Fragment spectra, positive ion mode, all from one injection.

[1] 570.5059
# w, ≤ 15 %
87.0424; 281.2647; 314.2645; 553.5055; 553.5243; 568.5692
# m, 15–50 %
117.0909 [C6H13O2+]; 175.1330 [C9H19O3+]; 233.1707; 262.2540 [C18H32N+]; 280.2625 [C18H34NO+]; 298.2746 [C18H36NO2+]; 552.4972 [C34H66NO4+ loss of H2O]
# s, > 50 %
570.5095 [precursor]
Tentatively the lipid Cer 34:1;O4 (C34H67NO5, [M+H]+). This scan alone may not settle the call. tR 8.9 min.

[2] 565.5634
# w, ≤ 15 %
234.1766; 299.3135; 311.3108; 563.3710
# m, 15–50 %
117.0897; 175.1351 [C12H17N+•]; 204.1570; 281.2959 [C18H37N2+]; 283.2790; 309.3306; 327.3344 [C20H43N2O+]
# s, > 50 %
282.2788 [C18H36NO+]; 310.3093 [C20H40NO+]; 565.5682 [precursor]
[M+H]+ of C36H72N2O2; probably N-[2-(hexadecanoylamino)ethyl]octadecanamide, CCCCCCCCCCCCCCCCCC(=O)NCCNC(=O)CCCCCCCCCCCCCCC or a near isomer. This scan alone may not settle the call. tR 8.9 min.
Ranked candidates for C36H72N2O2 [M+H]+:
- N-[2-(hexadecanoylamino)ethyl]octadecanamide, CCCCCCCCCCCCCCCCCC(=O)NCCNC(=O)CCCCCCCCCCCCCCC (0.73)
- something else (0.27)

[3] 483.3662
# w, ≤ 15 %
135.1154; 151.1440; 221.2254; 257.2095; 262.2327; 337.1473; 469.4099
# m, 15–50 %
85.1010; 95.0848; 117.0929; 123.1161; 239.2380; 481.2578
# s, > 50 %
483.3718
Fragments with one fitting formula: 123.1161 C9H15+, 95.0848 C7H11+, 85.1010 C6H13+. tR 8.9 min.

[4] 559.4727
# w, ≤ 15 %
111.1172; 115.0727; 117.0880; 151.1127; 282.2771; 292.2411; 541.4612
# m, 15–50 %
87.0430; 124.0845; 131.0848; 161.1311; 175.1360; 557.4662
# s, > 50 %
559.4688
Tentative composition C36H63O4+. tR 9.0 min.

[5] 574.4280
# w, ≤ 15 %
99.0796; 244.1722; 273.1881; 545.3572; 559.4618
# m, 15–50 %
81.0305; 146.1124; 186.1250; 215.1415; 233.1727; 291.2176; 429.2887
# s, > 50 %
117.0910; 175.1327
Fragments with one fitting formula: 117.0910 C6H13O2+. tR 9.0 min.

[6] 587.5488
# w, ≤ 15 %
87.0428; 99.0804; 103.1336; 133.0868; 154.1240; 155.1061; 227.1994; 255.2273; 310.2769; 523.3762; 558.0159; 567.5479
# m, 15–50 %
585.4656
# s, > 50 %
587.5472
Tentative composition C36H72N2NaO2+. This ion alone may not settle the call. tR 9.0 min.

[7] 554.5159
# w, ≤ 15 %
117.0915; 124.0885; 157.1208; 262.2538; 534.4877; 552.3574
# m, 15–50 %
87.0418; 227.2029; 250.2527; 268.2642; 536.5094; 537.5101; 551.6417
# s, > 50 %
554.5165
Tentative composition C34H68NO4+. tR 9.0 min.

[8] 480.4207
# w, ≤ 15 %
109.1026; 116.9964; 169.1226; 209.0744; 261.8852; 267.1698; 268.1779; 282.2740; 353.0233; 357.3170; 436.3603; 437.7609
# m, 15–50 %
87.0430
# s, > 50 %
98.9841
Fragments with one fitting formula: 169.1226 C10H17O2+, 87.0430 C4H7O2+. tR 9.0 min.

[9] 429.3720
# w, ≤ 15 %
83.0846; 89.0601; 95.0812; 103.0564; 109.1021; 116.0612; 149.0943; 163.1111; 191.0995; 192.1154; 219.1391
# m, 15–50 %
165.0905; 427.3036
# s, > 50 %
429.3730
Tentative composition C29H49O2+. tR 9.1 min.

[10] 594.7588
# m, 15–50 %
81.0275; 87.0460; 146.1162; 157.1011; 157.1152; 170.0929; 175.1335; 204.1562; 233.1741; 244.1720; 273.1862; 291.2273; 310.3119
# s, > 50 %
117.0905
Fragments with one fitting formula: 157.1011 C12H13+. tR 9.1 min.

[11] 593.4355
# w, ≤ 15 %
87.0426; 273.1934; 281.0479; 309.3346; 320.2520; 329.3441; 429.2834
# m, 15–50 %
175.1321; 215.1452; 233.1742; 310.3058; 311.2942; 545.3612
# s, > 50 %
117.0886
Tentative composition C30H61N2O9+. This scan alone may not settle the call. Much of the strong signal is not assigned to this ion. tR 9.1 min.

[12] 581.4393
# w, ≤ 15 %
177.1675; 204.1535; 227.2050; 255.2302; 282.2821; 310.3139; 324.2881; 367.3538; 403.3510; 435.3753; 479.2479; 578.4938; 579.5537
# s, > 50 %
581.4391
Tentative composition C32H62NaO7+. This ion alone may not settle the call. tR 9.2 min.

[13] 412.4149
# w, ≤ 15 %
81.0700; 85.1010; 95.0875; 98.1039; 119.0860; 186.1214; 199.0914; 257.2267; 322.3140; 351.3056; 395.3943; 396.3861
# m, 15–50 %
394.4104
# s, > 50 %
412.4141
Tentative composition C26H54NO2+. This scan alone may not settle the call. tR 9.2 min.

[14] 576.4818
# w, ≤ 15 %
87.0476; 97.0632; 158.0714; 300.3113; 330.3481; 341.3151; 410.2973; 527.3494; 543.5464; 559.4600
# m, 15–50 %
228.2051; 255.2277; 576.4749
# s, > 50 %
227.2004 [C14H27O2+]
C32H66NO7+; most likely C32H62O7 as [M+NH4]+. No structure assigned. This scan alone may not settle the call. tR 9.2 min.
Ranked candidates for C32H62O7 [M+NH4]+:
- CCCCCCCCCCCC(=O)OCCOCCOCCOCCOC(=O)CCCCCCCCCCC (0.24)
- something else (0.76)

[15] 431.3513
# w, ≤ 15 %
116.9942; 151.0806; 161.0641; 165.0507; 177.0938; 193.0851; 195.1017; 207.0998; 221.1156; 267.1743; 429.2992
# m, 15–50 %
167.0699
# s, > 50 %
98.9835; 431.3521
Tentative composition C28H47O3+. This scan alone may not settle the call. Much of the strong signal is not assigned to this ion. tR 9.2 min.

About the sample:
Organism: Homo sapiens
Instrument: maXis impact HD
Run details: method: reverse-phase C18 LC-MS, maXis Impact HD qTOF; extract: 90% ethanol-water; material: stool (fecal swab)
Project: American Gut Phase 1 - Metabolomics
Keywords: human, stool, fecal, metabolome
